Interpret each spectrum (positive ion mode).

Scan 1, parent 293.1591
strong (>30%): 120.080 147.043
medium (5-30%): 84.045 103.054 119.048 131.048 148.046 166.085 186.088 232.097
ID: Ion C14H21N4O3+, likely [M+H]+ of C14H20N4O3; structure open. Estimated probability 0.77. Retention time: 1.4 min.
Structure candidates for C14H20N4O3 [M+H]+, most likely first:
  N=C(N)NCC(O)CCNC(=O)C=Cc1ccc(O)cc1 (0.44)
  NC(N)=NCCC(O)CNC(=O)C=Cc1ccc(O)cc1 (0.09)
  other (0.47)
Fragment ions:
  232.097 = C13H14NO3+
  186.088 = C10H10N4+•
  166.085 = C9H12NO2+
  147.043 = C9H7O2+
  131.048 = C9H7O+
  120.080 = C8H10N+
  119.048 = C8H7O+
  103.054 = C8H7+
  84.045 = C4H6NO+

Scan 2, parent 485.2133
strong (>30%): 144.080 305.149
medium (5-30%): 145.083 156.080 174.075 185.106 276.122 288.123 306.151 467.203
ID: Precursor loses C6H12O6 to 305.149. Fragments with one fitting formula: 156.080 C11H10N+, 144.080 C10H10N+. Retention time: 1.1 min.

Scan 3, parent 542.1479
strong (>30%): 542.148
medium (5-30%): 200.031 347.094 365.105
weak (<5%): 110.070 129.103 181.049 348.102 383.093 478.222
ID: Ion formula probably C21H29NNaO14+. Estimated probability 0.76. Retention time: 2.4 min.
Fragment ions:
  542.148 = C21H29NNaO14+ precursor
  348.102 = C15H19NNaO7+
  200.031 = C9H7NNaO3+
  181.049 = C9H9O4+

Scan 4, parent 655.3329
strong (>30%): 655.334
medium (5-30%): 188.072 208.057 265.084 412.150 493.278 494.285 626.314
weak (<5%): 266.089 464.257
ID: Precursor loses C6H10O5 to 493.278. Retention time: 2.4 min.

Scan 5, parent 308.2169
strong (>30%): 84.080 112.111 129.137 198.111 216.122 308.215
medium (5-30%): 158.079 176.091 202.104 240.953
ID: Ion C13H30N3O5+, likely [M+H]+ of C13H29N3O5; structure open. Estimated probability 0.77. Retention time: 0.2 min.
Structure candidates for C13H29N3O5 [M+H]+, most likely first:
  NCCCNCCCCNCC(=O)C(O)C(O)C(O)CO (in silico) (0.17)
  other (0.83)
Fragment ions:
  308.215 = C13H30N3O5+ precursor
  216.122 = C10H18NO4+
  198.111 = C10H16NO3+
  176.091 = C7H14NO4+
  158.079 = C7H12NO3+
  129.137 = C7H17N2+
  112.111 = C7H14N+
  84.080 = C5H10N+

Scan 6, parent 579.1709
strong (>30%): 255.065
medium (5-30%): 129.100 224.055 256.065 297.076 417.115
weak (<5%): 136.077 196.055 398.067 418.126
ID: Precursor loses C6H10O5 to 417.115, C12H20O10 to 255.065. Retention time: 2.4 min.

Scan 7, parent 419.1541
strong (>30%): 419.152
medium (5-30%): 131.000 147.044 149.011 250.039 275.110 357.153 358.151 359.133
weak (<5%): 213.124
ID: Precursor loses C2H4O2 to 359.133. Tentative formulas, best first: C20H26F2KN2O3+ (100% of fragment height). Top candidate: [M+K]+ of C20H26F2N2O3. Assuming C20H26F2KN2O3+: peaks explained: 359.133 C18H22F2KN2O+, 357.153 C19H24F2KN2+, 213.124 C10H22KO2+, 147.044 C6H8FO3+. Retention time: 2.1 min.

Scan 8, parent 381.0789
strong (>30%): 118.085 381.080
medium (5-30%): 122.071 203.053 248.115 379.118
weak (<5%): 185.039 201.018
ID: Reads as inorganic or metal-containing ion. A better scan would help confirm this. Estimated probability 0.78. Retention time: 0.3 min.

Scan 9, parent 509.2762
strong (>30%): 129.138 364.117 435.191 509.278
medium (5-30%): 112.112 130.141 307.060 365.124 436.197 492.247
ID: Precursor loses NH3 to 492.247. Fragments with one fitting formula: 129.138 C7H17N2+, 112.112 C7H14N+. Tentative formulas, best first: C31H38N2NaO3+ (76% of fragment height). Retention time: 1.1 min.

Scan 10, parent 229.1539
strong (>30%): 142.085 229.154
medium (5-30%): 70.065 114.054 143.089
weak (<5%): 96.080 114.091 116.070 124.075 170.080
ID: Tentatively Tmap, CC(C(=O)N1CCCC1C(=O)[O-])[N+](C)(C)C (C11H21N2O3, [M]+). Estimated probability 0.69. Retention time: 0.4 min.
Structure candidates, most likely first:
  Tmap, CC(C(=O)N1CCCC1C(=O)[O-])[N+](C)(C)C as [M]+ (0.69)
  C[N+](C)(C)CCC(=O)N1CCCC1C(=O)O as [M]+ (in silico) (0.03)
  other (0.28)
Fragment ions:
  229.154 = C11H21N2O3+ precursor
  142.085 = C7H12NO2+
  124.075 = C7H10NO+
  114.054 = C5H8NO2+
  96.080 = C6H10N+
  70.065 = C4H8N+

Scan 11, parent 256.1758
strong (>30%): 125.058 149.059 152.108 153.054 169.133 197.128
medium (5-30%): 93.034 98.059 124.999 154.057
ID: No confident match or formula. Retention time: 0.5 min.

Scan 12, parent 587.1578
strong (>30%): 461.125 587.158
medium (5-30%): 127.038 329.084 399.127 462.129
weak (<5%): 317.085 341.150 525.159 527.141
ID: Tentatively Cc1occc(=O)c1OC1OC(COC(=O)CC(C)(O)CC(=O)O)C(O)C(O)C1OC1OCC(O)(CO)C1O or a related isomer (C23H32O16, [M+Na]+). Estimated probability 0.66. Retention time: 2.6 min.
Structure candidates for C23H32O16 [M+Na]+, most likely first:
  Cc1occc(=O)c1OC1OC(COC(=O)CC(C)(O)CC(=O)O)C(O)C(O)C1OC1OCC(O)(CO)C1O (0.66)
  other (0.34)
Fragment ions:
  587.158 = C23H32NaO16+ precursor
  399.127 = C18H23O10+
  317.085 = C13H17O9+
  127.038 = C6H7O3+

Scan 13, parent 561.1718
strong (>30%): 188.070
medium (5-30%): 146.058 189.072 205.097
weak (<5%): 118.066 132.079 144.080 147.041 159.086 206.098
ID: Tentative formulas, best first: C18H35N4O12P2+ (95% of fragment height). Retention time: 0.9 min.

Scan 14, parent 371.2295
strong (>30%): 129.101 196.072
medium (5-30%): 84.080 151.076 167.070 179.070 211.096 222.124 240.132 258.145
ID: Ion formula probably C17H31N4O5+. This spectrum alone may not be enough to confirm it. Estimated probability 0.56. Retention time: 1.8 min.
Fragment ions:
  240.132 = C11H18N3O3+
  211.096 = C11H15O4+
  179.070 = C10H11O3+
  167.070 = C9H11O3+
  151.076 = C9H11O2+
  129.101 = C6H13N2O+
  84.080 = C5H10N+

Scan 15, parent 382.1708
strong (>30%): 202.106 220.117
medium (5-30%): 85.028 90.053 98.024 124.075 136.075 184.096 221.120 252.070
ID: Tentatively CC(C)(COC1OC(CO)C(O)C(O)C1O)C(O)C(=O)NCCC(=O)O or a related isomer (C15H27NO10, [M+H]+). Estimated probability 0.55. Retention time: 0.7 min.
Structure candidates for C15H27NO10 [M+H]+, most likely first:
  CC(C)(COC1OC(CO)C(O)C(O)C1O)C(O)C(=O)NCCC(=O)O (0.24)
  other (0.76)
Fragment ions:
  252.070 = C8H14NO8+
  220.117 = C9H18NO5+
  202.106 = C9H16NO4+
  184.096 = C9H14NO3+
  136.075 = C8H10NO+
  124.075 = C7H10NO+
  98.024 = C4H4NO2+
  90.053 = C3H8NO2+
  85.028 = C4H5O2+

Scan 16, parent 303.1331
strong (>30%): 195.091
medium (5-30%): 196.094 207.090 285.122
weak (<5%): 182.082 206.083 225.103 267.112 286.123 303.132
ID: Tentatively Aspergillspin B, OCC(O)C(O)CC(O)c1nccc2c1[nH]c1ccccc12 (C16H18N2O4, [M+H]+). Class: Harmala alkaloids. Estimated probability 0.63. Retention time: 2.1 min.
Structure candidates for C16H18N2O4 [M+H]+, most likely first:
  Aspergillspin B, OCC(O)C(O)CC(O)c1nccc2c1[nH]c1ccccc12 (0.63)
  other (0.37)
Fragment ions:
  303.132 = C16H19N2O4+ precursor
  285.122 = C16H17N2O3+
  207.090 = C14H11N2+
  195.091 = C13H11N2+

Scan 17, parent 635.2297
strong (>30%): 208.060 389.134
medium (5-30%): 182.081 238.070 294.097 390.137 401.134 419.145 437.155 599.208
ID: Precursor loses 2 H2O to 599.208. Retention time: 0.6 min.

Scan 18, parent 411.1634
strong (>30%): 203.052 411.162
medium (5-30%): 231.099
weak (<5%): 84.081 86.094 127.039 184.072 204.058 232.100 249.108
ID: Ion C18H28NaO9+, likely [M+Na]+ of C18H28O9; structure open. Estimated probability 0.80. Retention time: 2.5 min.
Fragment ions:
  411.162 = C18H28NaO9+ precursor
  249.108 = C12H18NaO4+
  231.099 = C12H16NaO3+
  203.052 = C6H12NaO6+
  127.039 = C6H7O3+

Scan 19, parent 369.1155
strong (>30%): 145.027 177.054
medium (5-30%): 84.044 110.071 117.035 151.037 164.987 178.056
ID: [M+H]+ of C17H20O9; probably 4-Feruloylquinic acid, COc1cc(C=CC(=O)OC2C(O)CC(O)(C(=O)O)CC2O)ccc1O or a near isomer. Estimated probability 0.74. Retention time: 2.1 min.
Structure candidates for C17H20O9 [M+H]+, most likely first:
  3-O-Feruloylquinic acid, COc1cc(C=CC(=O)OC2CC(O)(C(=O)O)CC(O)C2O)ccc1O (0.30)
  4-Feruloylquinic acid, COc1cc(C=CC(=O)OC2C(O)CC(O)(C(=O)O)CC2O)ccc1O (0.16)
  Methyl chlorogenate, COC(=O)C1(O)CC(O)C(O)C(OC(=O)C=Cc2ccc(O)c(O)c2)C1 (0.05)
  other (0.49)
Fragment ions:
  177.054 = C10H9O3+
  151.037 = C8H7O3+
  145.027 = C9H5O2+

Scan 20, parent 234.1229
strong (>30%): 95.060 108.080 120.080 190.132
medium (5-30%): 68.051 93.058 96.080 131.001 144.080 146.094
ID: Ion formula probably C12H16N3O2+. Estimated probability 0.59. Retention time: 1.1 min.
Structure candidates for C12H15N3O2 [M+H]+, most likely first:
  Cc1ccc(C)n1C(Cc1cnc[nH]1)C(=O)O (0.30)
  Cc1cc(C(=O)O)c(C)n1CCc1cnc[nH]1 (0.17)
  other (0.53)
Fragment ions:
  190.132 = C11H16N3+
  144.080 = C10H10N+
  120.080 = C8H10N+
  108.080 = C7H10N+
  96.080 = C6H10N+
  95.060 = C5H7N2+

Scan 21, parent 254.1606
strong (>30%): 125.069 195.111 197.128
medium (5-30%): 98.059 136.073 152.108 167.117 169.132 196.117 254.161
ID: Tentatively Verpacamide A, NC(N)=NCCCC1NC(=O)C2CCCN2C1=O or a related isomer (C11H19N5O2, [M+H]+). Estimated probability 0.61. Retention time: 0.4 min.
Structure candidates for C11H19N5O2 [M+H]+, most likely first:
  Verpacamide A, NC(N)=NCCCC1NC(=O)C2CCCN2C1=O (0.61)
  other (0.39)
Fragment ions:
  254.161 = C11H20N5O2+ precursor
  197.128 = C10H17N2O2+
  195.111 = C10H15N2O2+
  169.132 = C9H17N2O+
  167.117 = C9H15N2O+
  98.059 = C5H8NO+

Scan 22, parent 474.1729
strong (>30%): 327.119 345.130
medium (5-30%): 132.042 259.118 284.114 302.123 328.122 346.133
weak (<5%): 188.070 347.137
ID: Likely Folinic acid, Nc1nc(=O)c2c([nH]1)NCC(CNc1ccc(C(=O)NC(CCC(=O)O)C(=O)O)cc1)N2C=O (C20H23N7O7, [M+H]+). Estimated probability 0.75. Retention time: 0.9 min.
Structure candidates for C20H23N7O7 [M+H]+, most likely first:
  Folinic acid, Nc1nc(=O)c2c([nH]1)NCC(CNc1ccc(C(=O)NC(CCC(=O)O)C(=O)O)cc1)N2C=O (0.75)
  CN1C(=O)c2nc(N)nc(=O)n2CC1CNc1ccc(C(=O)NC(CCC(=O)O)C(=O)O)cc1 (0.05)
  10-Formyltetrahydrofolate, Nc1nc2c(c(=O)[nH]1)NC(CN(C=O)c1ccc(C(=O)NC(CCC(=O)O)C(=O)O)cc1)CN2 (0.03)
  other (0.17)
Fragment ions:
  259.118 = C13H15N4O2+

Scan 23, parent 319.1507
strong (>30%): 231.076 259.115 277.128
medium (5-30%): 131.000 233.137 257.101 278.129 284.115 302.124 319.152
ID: Ion formula probably C14H19N6O3+. A better scan would help confirm this. Estimated probability 0.75. Retention time: 1.8 min.
Fragment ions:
  319.152 = C14H19N6O3+ precursor
  302.124 = C14H16N5O3+
  277.128 = C13H17N4O3+
  257.101 = C13H13N4O2+
  231.076 = C12H11N2O3+

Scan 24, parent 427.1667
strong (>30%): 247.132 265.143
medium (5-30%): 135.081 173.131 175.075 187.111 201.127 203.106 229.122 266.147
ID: Fragments with one fitting formula: 173.131 C13H17+, 135.081 C9H11O+. Retention time: 1.7 min.

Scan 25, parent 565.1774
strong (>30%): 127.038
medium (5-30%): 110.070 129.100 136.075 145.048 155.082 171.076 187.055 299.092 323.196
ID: Fragments with one fitting formula: 136.075 C8H10NO+. Retention time: 2.6 min.

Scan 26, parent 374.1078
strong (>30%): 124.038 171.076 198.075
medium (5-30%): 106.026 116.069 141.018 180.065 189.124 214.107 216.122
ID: Ion C15H20NO10+, likely [M+H]+ of C15H19NO10; structure open. Estimated probability 0.88. Retention time: 0.5 min.
Structure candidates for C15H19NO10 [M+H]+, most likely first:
  O=C(OCC(O)COC1OC(C(=O)O)C(O)C(O)C1O)c1cccnc1 (in silico) (0.15)
  O=C(OCC(CO)OC1OC(C(=O)O)C(O)C(O)C1O)c1cccnc1 (in silico) (0.06)
  other (0.79)
Fragment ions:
  214.107 = C10H16NO4+
  198.075 = C9H12NO4+
  180.065 = C9H10NO3+
  141.018 = C6H5O4+
  124.038 = C6H6NO2+

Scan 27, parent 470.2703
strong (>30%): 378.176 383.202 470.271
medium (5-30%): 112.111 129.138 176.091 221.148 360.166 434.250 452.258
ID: Tentatively O=C(CNCCCCNCCCNCC(=O)C(O)C(O)C(O)CO)C(O)C(O)C(O)CO (C19H39N3O10, [M+H]+). Estimated probability 0.50. Retention time: 0.2 min.
Structure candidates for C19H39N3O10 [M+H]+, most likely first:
  O=C(CNCCCCNCCCNCC(=O)C(O)C(O)C(O)CO)C(O)C(O)C(O)CO (0.50)
  other (0.50)
Fragment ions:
  470.271 = C19H40N3O10+ precursor
  452.258 = C19H38N3O9+
  434.250 = C19H36N3O8+
  383.202 = C15H31N2O9+
  378.176 = C16H28NO9+
  221.148 = C9H21N2O4+
  176.091 = C7H14NO4+
  129.138 = C7H17N2+
  112.111 = C7H14N+

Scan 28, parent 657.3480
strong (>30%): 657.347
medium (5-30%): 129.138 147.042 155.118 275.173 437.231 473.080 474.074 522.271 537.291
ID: Fragments with one fitting formula: 129.138 C7H17N2+. Retention time: 2.0 min.

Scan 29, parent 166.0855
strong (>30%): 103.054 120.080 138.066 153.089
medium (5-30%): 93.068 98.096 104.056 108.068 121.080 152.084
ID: Likely Phenylalanine, NC(Cc1ccccc1)C(=O)O (C9H11NO2, [M+H]+). Estimated probability 0.71. Retention time: 1.4 min.
Structure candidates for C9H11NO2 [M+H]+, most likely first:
  Phenylalanine, NC(Cc1ccccc1)C(=O)O (0.71)
  other (0.29)
Fragment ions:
  138.066 = C8H10O2+•
  120.080 = C8H10N+ phenylalanine immonium
  103.054 = C8H7+
  93.068 = C7H9+ (*Cc1ccccc1)

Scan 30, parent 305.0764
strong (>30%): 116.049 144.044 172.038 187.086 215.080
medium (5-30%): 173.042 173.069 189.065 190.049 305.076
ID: Tentatively 2-(2-oxo-1,2-dihydroquinoline-4-carboxamido)succinic acid, O=C(O)CC(NC(=O)c1cc(O)nc2ccccc12)C(=O)O or a related isomer (C14H12N2O6, [M+H]+). Class: Carboxylic acids and derivatives. Estimated probability 0.50. Retention time: 1.4 min.
Structure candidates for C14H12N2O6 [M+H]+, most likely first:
  2-(2-oxo-1,2-dihydroquinoline-4-carboxamido)succinic acid, O=C(O)CC(NC(=O)c1cc(O)nc2ccccc12)C(=O)O (0.30)
  other (0.70)
Fragment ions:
  305.076 = C14H13N2O6+ precursor
  215.080 = C12H11N2O2+
  190.049 = C10H8NO3+
  189.065 = C10H9N2O2+
  187.086 = C11H11N2O+
  173.069 = C10H9N2O+
  172.038 = C10H6NO2+
  144.044 = C9H6NO+
  116.049 = C8H6N+

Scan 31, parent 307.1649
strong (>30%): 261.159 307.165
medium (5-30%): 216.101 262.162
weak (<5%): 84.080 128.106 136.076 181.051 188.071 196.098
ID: Precursor loses CH2O2 to 261.159, C3H9NO2 to 216.101. Tentative formulas, best first: C16H23N2O4+ (74% of fragment height). Top candidate: [M+H]+ of C16H22N2O4. Assuming C16H23N2O4+: main product ions: 261.159 C15H21N2O2+, 216.101 C13H14NO2+, 136.076 C8H10NO+, 128.106 C7H14NO+, 84.080 C5H10N+. Retention time: 0.7 min.

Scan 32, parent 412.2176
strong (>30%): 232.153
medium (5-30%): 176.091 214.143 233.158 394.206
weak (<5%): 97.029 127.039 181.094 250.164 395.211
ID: Ion formula probably C17H34NO10+. Estimated probability 0.56. Retention time: 0.5 min.
Fragment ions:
  394.206 = C17H32NO9+
  232.153 = C11H22NO4+
  214.143 = C11H20NO3+
  176.091 = C7H14NO4+

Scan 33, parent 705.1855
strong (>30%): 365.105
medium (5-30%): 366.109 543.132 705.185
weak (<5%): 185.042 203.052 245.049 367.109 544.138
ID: Tentative formulas, best first: C33H37O15S+ (100% of fragment height). Retention time: 0.2 min.

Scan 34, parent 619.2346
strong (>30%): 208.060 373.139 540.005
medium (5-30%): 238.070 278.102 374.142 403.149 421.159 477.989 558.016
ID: Unassigned. Retention time: 1.5 min.

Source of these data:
Sample origin: Mus musculus
MS platform: maXis
Study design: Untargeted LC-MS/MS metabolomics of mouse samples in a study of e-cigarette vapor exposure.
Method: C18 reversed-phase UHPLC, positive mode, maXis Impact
Extract: methanol
Dataset: SEED - - E-cig
